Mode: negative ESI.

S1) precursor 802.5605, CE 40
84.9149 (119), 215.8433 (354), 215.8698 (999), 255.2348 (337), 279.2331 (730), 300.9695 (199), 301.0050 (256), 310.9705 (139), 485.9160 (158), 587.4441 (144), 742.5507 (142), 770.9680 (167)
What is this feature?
The ion is C43H81NO10P-. Some main peaks are unassigned, so the spectrum may be mixed. It comes off at 8.2 min.

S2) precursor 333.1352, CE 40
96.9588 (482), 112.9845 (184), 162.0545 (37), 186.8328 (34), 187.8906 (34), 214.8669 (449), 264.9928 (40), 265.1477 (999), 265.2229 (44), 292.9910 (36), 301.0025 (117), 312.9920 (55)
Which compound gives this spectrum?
Best ion formula, uncertain: C13H26NaO6S-. This ion alone may not settle the call. The spectrum may be mixed. It comes off at 8.2 min.

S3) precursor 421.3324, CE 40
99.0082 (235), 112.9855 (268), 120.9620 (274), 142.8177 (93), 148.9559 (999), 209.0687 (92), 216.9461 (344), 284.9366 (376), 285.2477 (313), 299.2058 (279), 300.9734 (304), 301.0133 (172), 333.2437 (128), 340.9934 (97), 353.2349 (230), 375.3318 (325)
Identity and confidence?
The ion is C26H45O4-. This ion alone may not settle the call. Some main peaks are unassigned, so the spectrum may be mixed. The spectrum may be mixed. It comes off at 8.2 min.

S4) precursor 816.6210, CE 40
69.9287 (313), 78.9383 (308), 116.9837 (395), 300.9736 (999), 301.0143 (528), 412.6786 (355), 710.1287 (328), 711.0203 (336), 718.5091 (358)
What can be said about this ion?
Best ion formula, uncertain: C45H86NO11-. This ion alone may not settle the call. It comes off at 8.2 min.

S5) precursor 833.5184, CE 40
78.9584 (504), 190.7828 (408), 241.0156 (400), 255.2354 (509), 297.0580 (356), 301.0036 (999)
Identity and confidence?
Peaks explained: 297.0580 C6H18O11P-, 78.9584 O3P-. C43H78O13P-; most likely C43H79O13P as [M-H]-. No structure assigned. Class: Glycerophospholipids. It comes off at 8.2 min.

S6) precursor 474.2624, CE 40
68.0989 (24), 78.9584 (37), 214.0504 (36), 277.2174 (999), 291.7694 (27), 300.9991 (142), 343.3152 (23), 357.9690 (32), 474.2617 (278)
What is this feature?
The ion is C23H41NO7P-. A better scan would help confirm this. It comes off at 8.2 min.

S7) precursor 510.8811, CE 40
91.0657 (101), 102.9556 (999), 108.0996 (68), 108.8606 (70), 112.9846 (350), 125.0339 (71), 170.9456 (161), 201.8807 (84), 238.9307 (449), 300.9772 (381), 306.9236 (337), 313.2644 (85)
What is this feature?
Likely inorganic or metal-containing ion. It comes off at 8.2 min.

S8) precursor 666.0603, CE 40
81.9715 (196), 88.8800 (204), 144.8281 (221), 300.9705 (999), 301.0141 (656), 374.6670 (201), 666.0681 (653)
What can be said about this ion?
Likely inorganic or metal-containing ion. It comes off at 8.2 min.

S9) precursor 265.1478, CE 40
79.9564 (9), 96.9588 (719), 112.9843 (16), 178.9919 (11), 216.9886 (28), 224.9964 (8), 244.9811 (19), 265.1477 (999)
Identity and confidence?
[M-H]- of C12H26O4S; probably Dodecyl sulfate, CCCCCCCCCCCCOS(=O)(=O)O or a near isomer. Class: Organic sulfuric acids and derivatives. It comes off at 8.2 min.
Ranked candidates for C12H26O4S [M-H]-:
  Dodecyl sulfate, CCCCCCCCCCCCOS(=O)(=O)O: 0.89
  none of these: 0.11

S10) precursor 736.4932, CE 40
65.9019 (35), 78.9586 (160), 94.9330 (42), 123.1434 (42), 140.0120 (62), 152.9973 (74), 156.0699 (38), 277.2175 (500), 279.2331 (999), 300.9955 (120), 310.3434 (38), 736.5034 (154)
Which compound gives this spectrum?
Best ion formula, uncertain: C41H71NO8P-. A better scan would help confirm this. It comes off at 8.2 min.

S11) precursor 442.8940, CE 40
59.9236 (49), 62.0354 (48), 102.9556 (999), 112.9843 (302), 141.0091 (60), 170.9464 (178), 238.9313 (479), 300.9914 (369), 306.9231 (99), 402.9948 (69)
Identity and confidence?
Likely inorganic or metal-containing ion. It comes off at 8.2 min.

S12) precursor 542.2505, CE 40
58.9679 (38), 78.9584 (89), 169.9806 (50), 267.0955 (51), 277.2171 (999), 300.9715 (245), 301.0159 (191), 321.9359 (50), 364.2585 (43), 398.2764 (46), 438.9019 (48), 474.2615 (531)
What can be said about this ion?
Best ion formula, uncertain: C24H42NNaO9P-. This ion alone may not settle the call. It comes off at 8.3 min.

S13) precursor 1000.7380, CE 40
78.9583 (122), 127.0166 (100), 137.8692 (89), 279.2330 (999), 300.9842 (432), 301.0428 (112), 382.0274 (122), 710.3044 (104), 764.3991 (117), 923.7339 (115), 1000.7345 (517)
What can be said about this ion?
Fragment formulas: 127.0166 C2H8O4P-, 78.9583 O3P-. Best ion formula, uncertain: C59H103NO9P-. It comes off at 8.3 min.

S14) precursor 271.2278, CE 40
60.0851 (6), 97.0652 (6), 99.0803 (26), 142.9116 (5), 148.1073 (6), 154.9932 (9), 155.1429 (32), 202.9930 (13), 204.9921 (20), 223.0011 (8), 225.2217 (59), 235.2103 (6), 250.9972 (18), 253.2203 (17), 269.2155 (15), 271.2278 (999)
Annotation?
Precursor loses CH2O2 to 225.2217. Formula candidates: C16H31O3- (37% of fragment height). If C16H31O3-: assigned ions: 225.2217 C15H29O-, 155.1429 C10H19O-, 99.0803 C6H11O-, 97.0652 C6H9O-. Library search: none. It comes off at 8.3 min.

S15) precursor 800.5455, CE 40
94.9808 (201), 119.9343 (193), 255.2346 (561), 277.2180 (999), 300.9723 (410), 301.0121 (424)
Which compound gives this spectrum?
Best ion formula, uncertain: C43H79NO10P-. It comes off at 8.3 min.

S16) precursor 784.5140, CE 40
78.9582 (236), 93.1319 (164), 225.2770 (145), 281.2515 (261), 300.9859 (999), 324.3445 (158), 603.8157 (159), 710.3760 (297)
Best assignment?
Best ion formula, uncertain: C42H75NO10P-. It comes off at 8.3 min.

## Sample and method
Organism: Triticum aestivum
Mass spectrometer: Thermo Q Exactive HF-X Orbitrap
Sample metadata: method: negative polarity, C18; strain: Zhoumai 22; extract: 80% methanol; material: grain; cultivar: ZM22; chromatography: Reversed phase; Thermo Hypersil GOLD C18 (100 x 2.1mm, 1.9um)
Dataset: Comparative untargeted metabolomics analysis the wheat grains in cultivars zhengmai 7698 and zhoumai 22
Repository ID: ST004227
